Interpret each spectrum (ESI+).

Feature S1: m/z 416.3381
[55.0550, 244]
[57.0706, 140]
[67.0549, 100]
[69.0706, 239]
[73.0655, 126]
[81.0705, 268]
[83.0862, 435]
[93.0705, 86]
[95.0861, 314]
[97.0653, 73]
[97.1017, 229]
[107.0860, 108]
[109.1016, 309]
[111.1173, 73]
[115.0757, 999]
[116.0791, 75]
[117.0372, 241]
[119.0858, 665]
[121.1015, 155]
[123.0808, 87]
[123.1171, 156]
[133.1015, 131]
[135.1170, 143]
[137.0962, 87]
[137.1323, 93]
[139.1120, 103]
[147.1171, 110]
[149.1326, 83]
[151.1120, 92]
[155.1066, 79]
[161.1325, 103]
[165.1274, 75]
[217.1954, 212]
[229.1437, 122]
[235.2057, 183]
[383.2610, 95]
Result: Ion C23H46NO5+, likely [M+NH4]+ of C23H42O5; structure open. Confidence 0.82. RT = 712 s.
Assigned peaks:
- 55.0550 = C4H7+
- 57.0706 = C4H9+
- 67.0549 = C5H7+
- 69.0706 = C5H9+
- 73.0655 = C4H9O+
- 81.0705 = C6H9+
- 83.0862 = C6H11+
- 93.0705 = C7H9+
- 95.0861 = C7H11+
- 97.0653 = C6H9O+
- 97.1017 = C7H13+
- 107.0860 = C8H11+
- 109.1016 = C8H13+
- 111.1173 = C8H15+
- 115.0757 = C6H11O2+
- 119.0858 = C9H11+
- 121.1015 = C9H13+
- 123.0808 = C8H11O+
- 123.1171 = C9H15+
- 133.1015 = C10H13+
- 135.1170 = C10H15+
- 137.0962 = C9H13O+
- 137.1323 = C10H17+
- 139.1120 = C9H15O+
- 147.1171 = C11H15+
- 149.1326 = C11H17+
- 151.1120 = C10H15O+
- 155.1066 = C9H15O2+
- 161.1325 = C12H17+
- 165.1274 = C11H17O+
- 217.1954 = C16H25+
- 229.1437 = C12H21O4+

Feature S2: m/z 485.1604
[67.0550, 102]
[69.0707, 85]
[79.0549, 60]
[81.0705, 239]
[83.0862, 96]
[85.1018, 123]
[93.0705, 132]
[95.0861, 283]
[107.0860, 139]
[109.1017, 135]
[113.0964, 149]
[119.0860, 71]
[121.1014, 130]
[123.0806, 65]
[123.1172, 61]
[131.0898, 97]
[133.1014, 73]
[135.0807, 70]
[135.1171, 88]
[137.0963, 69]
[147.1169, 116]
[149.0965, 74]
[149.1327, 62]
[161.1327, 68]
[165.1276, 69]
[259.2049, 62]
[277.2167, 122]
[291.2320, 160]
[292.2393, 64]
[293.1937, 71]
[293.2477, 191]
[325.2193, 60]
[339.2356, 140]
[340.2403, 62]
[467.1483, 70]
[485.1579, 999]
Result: Losses from the precursor: H2O to 467.1483. By mass alone: 161.1327 C12H17+, 149.1327 C11H17+, 147.1169 C11H15+, 135.1171 C10H15+, 133.1014 C10H13+, 123.1172 C9H15+, 121.1014 C9H13+, 119.0860 C9H11+, 109.1017 C8H13+, 107.0860 C8H11+, 95.0861 C7H11+, 93.0705 C7H9+, 85.1018 C6H13+, 83.0862 C6H11+, 81.0705 C6H9+, 79.0549 C6H7+, 69.0707 C5H9+, 67.0550 C5H7+. No formula scored well. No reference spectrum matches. RT = 535 s

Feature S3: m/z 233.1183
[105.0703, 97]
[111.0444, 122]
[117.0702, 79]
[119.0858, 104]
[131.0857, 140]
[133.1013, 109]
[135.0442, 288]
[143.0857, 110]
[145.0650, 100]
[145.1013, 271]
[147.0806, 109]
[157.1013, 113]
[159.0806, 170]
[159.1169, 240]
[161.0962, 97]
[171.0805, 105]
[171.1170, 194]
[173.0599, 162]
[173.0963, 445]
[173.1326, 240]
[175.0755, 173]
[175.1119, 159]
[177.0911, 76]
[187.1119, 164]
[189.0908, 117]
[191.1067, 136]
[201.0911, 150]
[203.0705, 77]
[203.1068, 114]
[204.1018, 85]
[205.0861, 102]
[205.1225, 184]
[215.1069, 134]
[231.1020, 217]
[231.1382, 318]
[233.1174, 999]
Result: Ion C14H17O3+, likely [M+H]+ of C14H16O3; structure open. Confidence 0.84. RT = 492 s.
Assigned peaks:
- 105.0703 = C8H9+
- 111.0444 = C6H7O2+
- 117.0702 = C9H9+
- 119.0858 = C9H11+
- 131.0857 = C10H11+
- 133.1013 = C10H13+
- 135.0442 = C8H7O2+ (C6H10O lost)
- 143.0857 = C11H11+ (C3H6O3 lost)
- 145.0650 = C10H9O+ (C4H8O2 lost)
- 145.1013 = C11H13+ (C3H4O3 lost)
- 147.0806 = C10H11O+ (C4H6O2 lost)
- 157.1013 = C12H13+ (C2H4O3 lost)
- 159.0806 = C11H11O+ (C3H6O2 lost)
- 159.1169 = C12H15+ (C2H2O3 lost)
- 161.0962 = C11H13O+ (C3H4O2 lost)
- 171.0805 = C12H11O+ (C2H6O2 lost)
- 171.1170 = C13H15+ (CH2O3 lost)
- 173.0599 = C11H9O2+ (C3H8O lost)
- 173.0963 = C12H13O+ (C2H4O2 lost)
- 175.0755 = C11H11O2+ (C3H6O lost)
- 175.1119 = C12H15O+ (C2H2O2 lost)
- 177.0911 = C11H13O2+ (C3H4O lost)
- 187.1119 = C13H15O+ (CH2O2 lost)
- 189.0908 = C12H13O2+ (C2H4O lost)
- 191.1067 = C12H15O2+ (C2H2O lost)
- 201.0911 = C13H13O2+ (CH4O lost)
- 203.0705 = C12H11O3+ (C2H6 lost)
- 203.1068 = C13H15O2+ (CH2O lost)
- 205.0861 = C12H13O3+ (C2H4 lost)
- 205.1225 = C13H17O2+ (CO lost)
- 215.1069 = C14H15O2+ (H2O lost)
- 233.1174 = precursor
Possible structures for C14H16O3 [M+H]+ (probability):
- fraxinellone, CC1=C2C(=O)OC(c3ccoc3)C2(C)CCC1 (0.43)
- other (0.57)

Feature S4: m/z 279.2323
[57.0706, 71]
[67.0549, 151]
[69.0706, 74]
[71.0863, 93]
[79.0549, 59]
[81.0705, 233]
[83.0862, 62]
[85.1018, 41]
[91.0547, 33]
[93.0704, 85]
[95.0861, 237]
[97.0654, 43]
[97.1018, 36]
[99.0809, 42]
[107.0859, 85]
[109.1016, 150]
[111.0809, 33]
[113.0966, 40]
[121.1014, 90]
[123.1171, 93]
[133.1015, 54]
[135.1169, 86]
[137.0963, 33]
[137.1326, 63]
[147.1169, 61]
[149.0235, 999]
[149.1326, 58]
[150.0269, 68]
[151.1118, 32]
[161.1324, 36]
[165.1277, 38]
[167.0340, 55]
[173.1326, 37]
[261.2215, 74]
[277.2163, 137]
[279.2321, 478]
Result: Composition C18H31O2+; not identified further. May be an in-source fragment. RT = 753 s

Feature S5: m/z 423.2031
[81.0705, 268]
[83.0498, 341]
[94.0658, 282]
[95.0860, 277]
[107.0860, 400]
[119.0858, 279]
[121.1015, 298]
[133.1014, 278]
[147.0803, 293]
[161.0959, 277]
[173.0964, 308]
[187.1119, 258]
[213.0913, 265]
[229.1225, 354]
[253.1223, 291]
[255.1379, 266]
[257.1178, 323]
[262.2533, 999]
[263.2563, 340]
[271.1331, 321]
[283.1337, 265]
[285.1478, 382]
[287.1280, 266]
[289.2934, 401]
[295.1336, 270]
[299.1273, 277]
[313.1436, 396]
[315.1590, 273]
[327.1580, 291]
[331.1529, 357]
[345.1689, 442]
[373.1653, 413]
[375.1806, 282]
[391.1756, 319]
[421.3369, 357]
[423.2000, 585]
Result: Best ion formula, uncertain: C22H31O8+. Confidence 0.81. RT = 534 s.
Assigned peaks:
- 81.0705 = C6H9+
- 83.0498 = C5H7O+
- 95.0860 = C7H11+
- 107.0860 = C8H11+
- 119.0858 = C9H11+
- 121.1015 = C9H13+
- 133.1014 = C10H13+
- 147.0803 = C10H11O+
- 161.0959 = C11H13O+
- 173.0964 = C12H13O+
- 187.1119 = C13H15O+
- 213.0913 = C14H13O2+
- 229.1225 = C15H17O2+
- 255.1379 = C17H19O2+
- 257.1178 = C16H17O3+
- 271.1331 = C17H19O3+
- 285.1478 = C18H21O3+
- 287.1280 = C17H19O4+
- 295.1336 = C19H19O3+
- 313.1436 = C19H21O4+
- 315.1590 = C19H23O4+
- 327.1580 = C20H23O4+ (C2H8O4 lost)
- 345.1689 = C20H25O5+ (C2H6O3 lost)
- 373.1653 = C21H25O6+ (CH6O2 lost)
- 375.1806 = C21H27O6+ (CH4O2 lost)
- 391.1756 = C21H27O7+ (CH4O lost)
- 423.2000 = precursor

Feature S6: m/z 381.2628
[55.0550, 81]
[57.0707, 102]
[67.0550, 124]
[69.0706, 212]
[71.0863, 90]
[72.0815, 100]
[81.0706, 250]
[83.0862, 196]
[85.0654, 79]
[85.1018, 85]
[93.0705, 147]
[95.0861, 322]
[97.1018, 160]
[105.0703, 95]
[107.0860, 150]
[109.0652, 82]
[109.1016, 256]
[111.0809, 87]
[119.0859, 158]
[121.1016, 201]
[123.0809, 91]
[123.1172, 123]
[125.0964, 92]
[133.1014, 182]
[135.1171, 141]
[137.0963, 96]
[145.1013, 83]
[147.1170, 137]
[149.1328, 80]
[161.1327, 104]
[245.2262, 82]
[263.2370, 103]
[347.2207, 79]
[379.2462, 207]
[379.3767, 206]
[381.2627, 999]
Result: By mass alone: 161.1327 C12H17+, 149.1328 C11H17+, 147.1170 C11H15+, 145.1013 C11H13+, 135.1171 C10H15+, 133.1014 C10H13+, 123.1172 C9H15+, 123.0809 C8H11O+, 121.1016 C9H13+, 119.0859 C9H11+, 111.0809 C7H11O+, 109.1016 C8H13+, 109.0652 C7H9O+, 107.0860 C8H11+, 105.0703 C8H9+, 97.1018 C7H13+, 95.0861 C7H11+, 93.0705 C7H9+, 85.1018 C6H13+, 85.0654 C5H9O+, 83.0862 C6H11+, 81.0706 C6H9+, 72.0815 C4H10N+, 71.0863 C5H11+, 69.0706 C5H9+, 67.0550 C5H7+, 57.0707 C4H9+, 55.0550 C4H7+. No formula scored well. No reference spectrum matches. RT = 620 s

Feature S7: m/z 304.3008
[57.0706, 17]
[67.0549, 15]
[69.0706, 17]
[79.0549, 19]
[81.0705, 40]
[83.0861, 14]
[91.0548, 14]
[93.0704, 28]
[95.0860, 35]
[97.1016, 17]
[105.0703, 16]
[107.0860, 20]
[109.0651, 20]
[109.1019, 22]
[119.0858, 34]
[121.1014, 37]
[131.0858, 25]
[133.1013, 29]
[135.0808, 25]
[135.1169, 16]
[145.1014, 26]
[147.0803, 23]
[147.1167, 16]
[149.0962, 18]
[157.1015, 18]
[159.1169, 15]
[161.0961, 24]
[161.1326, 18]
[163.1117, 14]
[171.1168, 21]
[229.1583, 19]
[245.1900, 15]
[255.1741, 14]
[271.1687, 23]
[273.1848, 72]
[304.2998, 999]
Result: By mass alone: 161.1326 C12H17+, 147.1167 C11H15+, 135.1169 C10H15+, 133.1013 C10H13+, 121.1014 C9H13+, 119.0858 C9H11+, 109.1019 C8H13+, 107.0860 C8H11+, 105.0703 C8H9+, 97.1016 C7H13+, 95.0860 C7H11+, 93.0704 C7H9+, 91.0548 C7H7+, 83.0861 C6H11+, 81.0705 C6H9+, 79.0549 C6H7+, 69.0706 C5H9+, 67.0549 C5H7+, 57.0706 C4H9+. Commonly read as 91.0548 (benzyl or tropylium), though other structures fit. No formula scored well. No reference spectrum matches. RT = 656 s

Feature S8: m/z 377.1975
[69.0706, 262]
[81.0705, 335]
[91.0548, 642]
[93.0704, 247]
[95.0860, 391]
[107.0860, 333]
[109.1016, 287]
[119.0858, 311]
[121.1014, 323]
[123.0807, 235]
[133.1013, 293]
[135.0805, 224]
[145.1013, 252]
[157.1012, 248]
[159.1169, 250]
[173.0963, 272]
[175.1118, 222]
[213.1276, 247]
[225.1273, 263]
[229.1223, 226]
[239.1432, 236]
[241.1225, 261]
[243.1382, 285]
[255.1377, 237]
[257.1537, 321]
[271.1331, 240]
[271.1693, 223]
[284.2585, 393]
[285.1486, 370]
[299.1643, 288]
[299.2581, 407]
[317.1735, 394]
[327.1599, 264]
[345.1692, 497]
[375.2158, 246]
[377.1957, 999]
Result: Ion C21H29O6+, likely [M+H]+ of C21H28O6; structure open. This scan alone may not settle the call. Confidence 0.85. RT = 570 s.
Assigned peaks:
- 69.0706 = C5H9+
- 81.0705 = C6H9+
- 91.0548 = C7H7+
- 93.0704 = C7H9+
- 95.0860 = C7H11+
- 107.0860 = C8H11+
- 109.1016 = C8H13+
- 119.0858 = C9H11+
- 121.1014 = C9H13+
- 123.0807 = C8H11O+
- 133.1013 = C10H13+
- 135.0805 = C9H11O+
- 145.1013 = C11H13+
- 157.1012 = C12H13+
- 159.1169 = C12H15+
- 173.0963 = C12H13O+
- 175.1118 = C12H15O+
- 213.1276 = C15H17O+
- 225.1273 = C16H17O+
- 229.1223 = C15H17O2+
- 239.1432 = C17H19O+
- 241.1225 = C16H17O2+
- 243.1382 = C16H19O2+
- 255.1377 = C17H19O2+
- 257.1537 = C17H21O2+
- 271.1331 = C17H19O3+
- 271.1693 = C18H23O2+
- 285.1486 = C18H21O3+ (C3H8O3 lost)
- 299.1643 = C19H23O3+ (C2H6O3 lost)
- 327.1599 = C20H23O4+ (CH6O2 lost)
- 345.1692 = C20H25O5+ (CH4O lost)
- 377.1957 = precursor

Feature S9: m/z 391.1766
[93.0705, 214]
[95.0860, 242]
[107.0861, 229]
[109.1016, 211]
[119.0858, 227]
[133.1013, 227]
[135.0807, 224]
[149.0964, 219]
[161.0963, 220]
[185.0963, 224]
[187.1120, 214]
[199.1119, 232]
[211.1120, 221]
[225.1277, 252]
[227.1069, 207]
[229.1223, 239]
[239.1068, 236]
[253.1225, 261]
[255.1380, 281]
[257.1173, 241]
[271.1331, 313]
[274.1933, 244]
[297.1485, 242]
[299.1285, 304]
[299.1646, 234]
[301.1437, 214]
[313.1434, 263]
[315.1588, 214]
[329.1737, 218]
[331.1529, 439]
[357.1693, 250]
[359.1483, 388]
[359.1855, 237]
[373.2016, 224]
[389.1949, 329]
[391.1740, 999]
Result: Best ion formula, uncertain: C21H27O7+. Confidence 0.64. RT = 540 s.
Assigned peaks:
- 93.0705 = C7H9+
- 95.0860 = C7H11+
- 107.0861 = C8H11+
- 109.1016 = C8H13+
- 119.0858 = C9H11+
- 133.1013 = C10H13+
- 135.0807 = C9H11O+
- 149.0964 = C10H13O+
- 161.0963 = C11H13O+
- 185.0963 = C13H13O+
- 187.1120 = C13H15O+
- 199.1119 = C14H15O+
- 211.1120 = C15H15O+
- 225.1277 = C16H17O+
- 227.1069 = C15H15O2+
- 229.1223 = C15H17O2+
- 239.1068 = C16H15O2+
- 253.1225 = C17H17O2+
- 255.1380 = C17H19O2+
- 257.1173 = C16H17O3+
- 271.1331 = C17H19O3+
- 274.1933 = C18H26O2+•
- 297.1485 = C19H21O3+ (C2H6O4 lost)
- 299.1285 = C18H19O4+ (C3H8O3 lost)
- 299.1646 = C19H23O3+ (C2H4O4 lost)
- 301.1437 = C18H21O4+ (C3H6O3 lost)
- 313.1434 = C19H21O4+ (C2H6O3 lost)
- 315.1588 = C19H23O4+ (C2H4O3 lost)
- 329.1737 = C20H25O4+ (CH2O3 lost)
- 359.1483 = C20H23O6+ (CH4O lost)
- 391.1740 = precursor

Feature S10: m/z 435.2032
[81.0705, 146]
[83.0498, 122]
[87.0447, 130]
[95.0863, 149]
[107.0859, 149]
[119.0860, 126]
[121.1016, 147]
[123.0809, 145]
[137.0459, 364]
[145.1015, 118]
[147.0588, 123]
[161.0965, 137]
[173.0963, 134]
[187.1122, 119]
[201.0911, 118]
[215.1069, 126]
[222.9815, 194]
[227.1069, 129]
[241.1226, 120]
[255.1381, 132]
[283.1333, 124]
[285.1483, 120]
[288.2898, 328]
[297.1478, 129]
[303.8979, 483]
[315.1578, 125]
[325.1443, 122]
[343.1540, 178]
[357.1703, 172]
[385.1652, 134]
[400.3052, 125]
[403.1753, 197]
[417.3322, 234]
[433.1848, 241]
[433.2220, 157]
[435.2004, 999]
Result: Best ion formula, uncertain: C23H31O8+. Confidence 0.57. RT = 534 s.
Assigned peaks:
- 81.0705 = C6H9+
- 83.0498 = C5H7O+
- 87.0447 = C4H7O2+
- 95.0863 = C7H11+
- 107.0859 = C8H11+
- 119.0860 = C9H11+
- 121.1016 = C9H13+
- 123.0809 = C8H11O+
- 145.1015 = C11H13+
- 161.0965 = C11H13O+
- 173.0963 = C12H13O+
- 187.1122 = C13H15O+
- 201.0911 = C13H13O2+
- 215.1069 = C14H15O2+
- 227.1069 = C15H15O2+
- 241.1226 = C16H17O2+
- 255.1381 = C17H19O2+
- 283.1333 = C18H19O3+
- 285.1483 = C18H21O3+
- 297.1478 = C19H21O3+
- 325.1443 = C20H21O4+
- 343.1540 = C20H23O5+ (C3H8O3 lost)
- 357.1703 = C21H25O5+ (C2H6O3 lost)
- 385.1652 = C22H25O6+ (CH6O2 lost)
- 403.1753 = C22H27O7+ (CH4O lost)
- 435.2004 = precursor
Possible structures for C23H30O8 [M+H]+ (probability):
- Vernolide-B, CC=C(C)C(=O)OC1CC(C)C2(OC)CCC(C)(C=C3OC(=O)C(COC(C)=O)=C31)O2 (0.13)
- C=C1C(=O)C23CC1C(O)C(OC(C)=O)C2C12COC(OC)C1C(C)(C)CCC2OC3=O (0.03)
- other (0.84)

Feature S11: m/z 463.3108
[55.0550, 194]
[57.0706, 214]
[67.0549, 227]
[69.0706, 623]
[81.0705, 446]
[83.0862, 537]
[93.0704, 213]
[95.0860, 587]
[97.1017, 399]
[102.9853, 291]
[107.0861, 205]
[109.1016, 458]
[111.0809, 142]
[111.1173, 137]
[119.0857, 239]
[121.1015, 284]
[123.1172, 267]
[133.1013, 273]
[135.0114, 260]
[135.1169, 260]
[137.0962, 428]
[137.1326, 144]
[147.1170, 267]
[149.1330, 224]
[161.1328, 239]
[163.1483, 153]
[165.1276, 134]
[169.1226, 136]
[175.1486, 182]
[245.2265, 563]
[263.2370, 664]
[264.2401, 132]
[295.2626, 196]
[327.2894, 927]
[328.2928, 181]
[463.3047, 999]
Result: By mass alone: 163.1483 C12H19+, 161.1328 C12H17+, 149.1330 C11H17+, 147.1170 C11H15+, 137.1326 C10H17+, 135.1169 C10H15+, 133.1013 C10H13+, 123.1172 C9H15+, 121.1015 C9H13+, 119.0857 C9H11+, 111.1173 C8H15+, 111.0809 C7H11O+, 109.1016 C8H13+, 107.0861 C8H11+, 97.1017 C7H13+, 95.0860 C7H11+, 93.0704 C7H9+, 83.0862 C6H11+, 81.0705 C6H9+, 69.0706 C5H9+, 67.0549 C5H7+, 57.0706 C4H9+, 55.0550 C4H7+. Formula candidates: C24H47O6S+, score 0.19. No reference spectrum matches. RT = 666 s

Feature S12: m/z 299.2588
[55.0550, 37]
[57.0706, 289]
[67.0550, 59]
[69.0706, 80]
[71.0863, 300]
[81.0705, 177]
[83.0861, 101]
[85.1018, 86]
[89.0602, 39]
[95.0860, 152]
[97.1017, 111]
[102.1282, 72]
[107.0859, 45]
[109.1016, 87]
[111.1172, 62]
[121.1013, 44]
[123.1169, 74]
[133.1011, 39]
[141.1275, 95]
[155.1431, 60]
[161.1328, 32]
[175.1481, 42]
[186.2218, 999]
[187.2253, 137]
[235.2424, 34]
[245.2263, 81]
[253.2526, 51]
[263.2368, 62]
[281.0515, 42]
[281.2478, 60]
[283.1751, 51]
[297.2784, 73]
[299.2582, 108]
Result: Ion C18H35O3+, likely [M+H]+ of C18H34O3; structure open. RT = 789 s

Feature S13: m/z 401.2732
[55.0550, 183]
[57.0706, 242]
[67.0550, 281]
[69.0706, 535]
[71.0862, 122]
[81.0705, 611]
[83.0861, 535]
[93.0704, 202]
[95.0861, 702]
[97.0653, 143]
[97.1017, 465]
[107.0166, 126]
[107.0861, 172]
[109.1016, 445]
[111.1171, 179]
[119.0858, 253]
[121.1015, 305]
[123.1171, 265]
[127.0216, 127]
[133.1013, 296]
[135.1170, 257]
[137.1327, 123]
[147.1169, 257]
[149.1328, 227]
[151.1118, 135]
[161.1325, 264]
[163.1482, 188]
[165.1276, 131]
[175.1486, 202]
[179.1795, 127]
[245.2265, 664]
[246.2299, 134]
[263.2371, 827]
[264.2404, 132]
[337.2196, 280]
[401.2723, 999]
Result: By mass alone: 163.1482 C12H19+, 161.1325 C12H17+, 149.1328 C11H17+, 147.1169 C11H15+, 137.1327 C10H17+, 135.1170 C10H15+, 133.1013 C10H13+, 123.1171 C9H15+, 121.1015 C9H13+, 119.0858 C9H11+, 111.1171 C8H15+, 109.1016 C8H13+, 107.0861 C8H11+, 97.1017 C7H13+, 97.0653 C6H9O+, 95.0861 C7H11+, 93.0704 C7H9+, 83.0861 C6H11+, 81.0705 C6H9+, 71.0862 C5H11+, 69.0706 C5H9+, 67.0550 C5H7+, 57.0706 C4H9+, 55.0550 C4H7+. Formula candidates: C22H41O4S+, score 0.39. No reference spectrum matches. RT = 717 s

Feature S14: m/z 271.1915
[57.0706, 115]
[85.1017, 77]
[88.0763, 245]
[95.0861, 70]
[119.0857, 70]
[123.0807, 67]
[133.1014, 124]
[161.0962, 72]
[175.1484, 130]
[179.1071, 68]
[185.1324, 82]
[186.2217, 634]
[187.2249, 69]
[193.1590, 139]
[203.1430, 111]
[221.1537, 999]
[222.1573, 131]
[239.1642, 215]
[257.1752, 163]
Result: Best ion formula, uncertain: C15H27O4+. Confidence 0.70. RT = 573 s.
Assigned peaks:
- 57.0706 = C4H9+
- 85.1017 = C6H13+
- 95.0861 = C7H11+
- 119.0857 = C9H11+
- 123.0807 = C8H11O+
- 133.1014 = C10H13+
- 175.1484 = C13H19+ (C2H8O4 lost)
- 185.1324 = C14H17+ (CH10O4 lost)
- 193.1590 = C13H21O+ (C2H6O3 lost)
- 203.1430 = C14H19O+ (CH8O3 lost)
- 221.1537 = C14H21O2+ (CH6O2 lost)
- 239.1642 = C14H23O3+ (CH4O lost)
- 257.1752 = C14H25O4+ (CH2 lost)

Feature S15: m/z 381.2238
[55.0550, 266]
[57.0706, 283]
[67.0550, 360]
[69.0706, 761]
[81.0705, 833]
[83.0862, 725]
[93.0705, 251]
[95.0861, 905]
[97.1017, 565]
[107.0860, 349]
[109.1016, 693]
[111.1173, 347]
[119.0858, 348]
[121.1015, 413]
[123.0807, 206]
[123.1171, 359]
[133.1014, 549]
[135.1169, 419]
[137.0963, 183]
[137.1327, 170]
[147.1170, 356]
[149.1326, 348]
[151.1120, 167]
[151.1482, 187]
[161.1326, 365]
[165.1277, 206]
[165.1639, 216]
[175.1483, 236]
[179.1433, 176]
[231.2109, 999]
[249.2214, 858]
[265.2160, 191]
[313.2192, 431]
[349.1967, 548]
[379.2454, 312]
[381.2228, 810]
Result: Losses from the precursor: CH4O to 349.1967. By mass alone: 165.1639 C12H21+, 161.1326 C12H17+, 151.1482 C11H19+, 149.1326 C11H17+, 147.1170 C11H15+, 137.1327 C10H17+, 135.1169 C10H15+, 133.1014 C10H13+, 123.1171 C9H15+, 121.1015 C9H13+, 119.0858 C9H11+, 111.1173 C8H15+, 109.1016 C8H13+, 107.0860 C8H11+, 97.1017 C7H13+, 95.0861 C7H11+, 93.0705 C7H9+, 83.0862 C6H11+, 81.0705 C6H9+, 69.0706 C5H9+, 67.0550 C5H7+, 57.0706 C4H9+, 55.0550 C4H7+. No formula scored well. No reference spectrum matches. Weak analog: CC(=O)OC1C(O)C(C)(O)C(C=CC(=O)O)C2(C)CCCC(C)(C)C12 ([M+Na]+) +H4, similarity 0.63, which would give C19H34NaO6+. RT = 662 s

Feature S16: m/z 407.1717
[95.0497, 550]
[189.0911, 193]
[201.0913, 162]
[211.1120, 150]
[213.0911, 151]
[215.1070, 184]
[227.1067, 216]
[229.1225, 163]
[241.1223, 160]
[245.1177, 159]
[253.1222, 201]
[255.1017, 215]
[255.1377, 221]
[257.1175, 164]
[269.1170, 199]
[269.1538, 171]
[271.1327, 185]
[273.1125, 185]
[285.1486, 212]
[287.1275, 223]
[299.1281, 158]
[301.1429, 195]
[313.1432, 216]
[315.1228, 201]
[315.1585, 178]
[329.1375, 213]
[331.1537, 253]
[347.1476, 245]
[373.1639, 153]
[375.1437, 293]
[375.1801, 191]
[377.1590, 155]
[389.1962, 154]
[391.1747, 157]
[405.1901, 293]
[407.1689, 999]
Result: Ion C21H27O8+, likely [M+H]+ of C21H26O8; structure open. Confidence 0.70. RT = 488 s.
Assigned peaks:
- 95.0497 = C6H7O+
- 189.0911 = C12H13O2+
- 201.0913 = C13H13O2+
- 211.1120 = C15H15O+
- 213.0911 = C14H13O2+
- 215.1070 = C14H15O2+
- 227.1067 = C15H15O2+
- 229.1225 = C15H17O2+
- 241.1223 = C16H17O2+
- 245.1177 = C15H17O3+
- 253.1222 = C17H17O2+
- 255.1017 = C16H15O3+
- 255.1377 = C17H19O2+
- 257.1175 = C16H17O3+
- 269.1170 = C17H17O3+
- 269.1538 = C18H21O2+
- 271.1327 = C17H19O3+
- 273.1125 = C16H17O4+
- 285.1486 = C18H21O3+
- 287.1275 = C17H19O4+
- 299.1281 = C18H19O4+
- 301.1429 = C18H21O4+
- 313.1432 = C19H21O4+ (C2H6O4 lost)
- 315.1228 = C18H19O5+ (C3H8O3 lost)
- 315.1585 = C19H23O4+ (C2H4O4 lost)
- 329.1375 = C19H21O5+ (C2H6O3 lost)
- 331.1537 = C19H23O5+ (C2H4O3 lost)
- 375.1437 = C20H23O7+ (CH4O lost)
- 377.1590 = C20H25O7+ (CH2O lost)
- 407.1689 = precursor
Possible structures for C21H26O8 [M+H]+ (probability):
- Ailantinol A, COC(=O)C(C)C1CC(=O)OC2CC3C(C)=CC(=O)C(O)C3(C)C3C(=O)OCC213 (0.13)
- other (0.87)

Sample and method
Listed for the study as a whole: Synechococcus, environmental samples
MS platform: Q Exactive HF-X
Preparation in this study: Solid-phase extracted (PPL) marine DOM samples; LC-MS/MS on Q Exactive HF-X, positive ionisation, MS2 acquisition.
This injection: method: positive mode, MS2, Q Exactive HF-X
Study: DOM Interlab-LCMS 2021 - lab 18
